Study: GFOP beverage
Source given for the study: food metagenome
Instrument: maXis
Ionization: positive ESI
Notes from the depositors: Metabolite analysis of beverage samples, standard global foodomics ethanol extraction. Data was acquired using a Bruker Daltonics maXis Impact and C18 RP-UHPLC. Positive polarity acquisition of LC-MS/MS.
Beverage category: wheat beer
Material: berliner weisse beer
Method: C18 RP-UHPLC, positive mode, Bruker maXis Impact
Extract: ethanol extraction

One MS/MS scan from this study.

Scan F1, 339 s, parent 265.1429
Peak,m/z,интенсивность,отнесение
1,93.069,3,
2,97.065,5,C6H9O+
3,111.081,5,C7H11O+
4,121.064,3,
5,131.001,3,
6,139.002,58,
7,139.042,4,
8,139.075,17,C8H11O2+
9,140.005,3,
10,149.012,7,
11,153.018,7,C7H5O4+
12,155.068,3,
13,157.013,8,
14,163.077,3,
15,167.033,4,
16,167.071,5,C9H11O3+ (C6H10O lost)
17,191.071,6,C11H11O3+ (C4H10O lost)
18,195.064,100,C10H11O4+ (C5H10 lost)
19,196.068,7,
20,197.078,5,
21,209.079,3,
22,265.142,13,precursor
Annotation?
Tentative composition C15H21O4+. Estimated probability 0.53.
